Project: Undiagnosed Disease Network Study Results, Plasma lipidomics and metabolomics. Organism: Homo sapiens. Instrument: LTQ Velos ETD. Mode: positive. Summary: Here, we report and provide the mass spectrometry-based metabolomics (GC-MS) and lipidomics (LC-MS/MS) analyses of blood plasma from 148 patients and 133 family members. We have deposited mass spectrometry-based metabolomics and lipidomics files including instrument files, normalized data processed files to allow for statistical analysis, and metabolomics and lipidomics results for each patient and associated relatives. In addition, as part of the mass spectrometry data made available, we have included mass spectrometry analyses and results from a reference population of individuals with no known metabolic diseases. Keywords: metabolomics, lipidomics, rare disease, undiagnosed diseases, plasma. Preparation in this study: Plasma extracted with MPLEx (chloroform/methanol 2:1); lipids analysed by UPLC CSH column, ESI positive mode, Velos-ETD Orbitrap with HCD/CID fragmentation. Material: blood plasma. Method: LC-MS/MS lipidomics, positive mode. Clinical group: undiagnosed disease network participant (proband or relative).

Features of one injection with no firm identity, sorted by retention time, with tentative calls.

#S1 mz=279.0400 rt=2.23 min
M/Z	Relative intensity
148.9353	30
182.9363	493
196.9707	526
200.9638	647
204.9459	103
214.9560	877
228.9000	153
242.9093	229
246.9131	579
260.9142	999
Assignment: Likely inorganic or metal-containing ion. Estimated probability 0.65.

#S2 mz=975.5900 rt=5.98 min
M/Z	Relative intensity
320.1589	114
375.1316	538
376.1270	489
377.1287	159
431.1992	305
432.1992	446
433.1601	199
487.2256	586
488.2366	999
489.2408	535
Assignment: Best ion formula, uncertain: C58H87O8P2+. What was isolated is the M+2 isotope of that ion. Estimated probability 0.75.

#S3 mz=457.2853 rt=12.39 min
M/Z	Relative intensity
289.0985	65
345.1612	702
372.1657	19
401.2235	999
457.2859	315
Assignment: C28H42O3P+; most likely C28H41O3P as [M+H]+. No structure assigned. Estimated probability 0.71.
Ranked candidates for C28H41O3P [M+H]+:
CC(C)(C)c1cc(C(C)(C)C)c2op(O)oc3c(C(C)(C)C)cc(C(C)(C)C)cc3c2c1, p=27%
not listed, p=73%
Peak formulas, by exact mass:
289.0985 C16H18O3P+
345.1612 C20H26O3P+
401.2235 C24H34O3P+ (loss of C4H8)
457.2859 C28H42O3P+ precursor

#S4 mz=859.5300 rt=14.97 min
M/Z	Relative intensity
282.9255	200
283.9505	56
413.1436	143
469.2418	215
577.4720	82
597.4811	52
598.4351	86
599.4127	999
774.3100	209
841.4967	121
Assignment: Best ion formula, uncertain: C45H80O13P+. A better scan would help confirm this. Estimated probability 0.70.
Peak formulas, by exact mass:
469.2418 C24H37O9+
577.4720 C36H66O3P+
599.4127 C33H59O9+

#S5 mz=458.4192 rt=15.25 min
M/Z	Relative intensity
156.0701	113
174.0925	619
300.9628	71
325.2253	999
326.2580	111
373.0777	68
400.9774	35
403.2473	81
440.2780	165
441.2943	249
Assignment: Ion formula C27H56NO4+; adduct and structure open. A better scan would help confirm this. Some main peaks are unassigned, so the spectrum may be mixed.

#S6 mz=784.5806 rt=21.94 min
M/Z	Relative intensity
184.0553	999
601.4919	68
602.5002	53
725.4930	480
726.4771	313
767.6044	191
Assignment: Best ion formula, uncertain: C42H84NNaO8P+.

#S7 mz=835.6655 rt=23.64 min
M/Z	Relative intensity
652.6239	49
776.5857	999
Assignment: Ion formula C47H93N2NaO6P+; adduct and structure open. A better scan would help confirm this.

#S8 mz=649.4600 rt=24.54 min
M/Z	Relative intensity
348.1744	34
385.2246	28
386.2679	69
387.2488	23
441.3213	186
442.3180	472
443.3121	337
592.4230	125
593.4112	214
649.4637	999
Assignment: Best ion formula, uncertain: C42H64O3P+. What was isolated is the M+2 isotope of that ion.

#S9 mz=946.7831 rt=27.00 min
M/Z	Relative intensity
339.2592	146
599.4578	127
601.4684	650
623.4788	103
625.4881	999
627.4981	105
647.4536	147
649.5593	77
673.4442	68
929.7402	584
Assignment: Best ion formula, uncertain: C61H104NO6+.

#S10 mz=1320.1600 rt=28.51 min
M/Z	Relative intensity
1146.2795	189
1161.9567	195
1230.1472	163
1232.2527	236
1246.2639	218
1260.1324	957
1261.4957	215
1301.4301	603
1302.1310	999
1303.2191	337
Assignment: Best ion formula, uncertain: C90H152NaO4+. This ion alone may not settle the call.

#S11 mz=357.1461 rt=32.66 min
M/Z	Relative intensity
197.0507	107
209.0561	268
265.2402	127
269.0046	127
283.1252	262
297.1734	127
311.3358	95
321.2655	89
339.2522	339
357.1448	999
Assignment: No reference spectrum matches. No formula scored well.
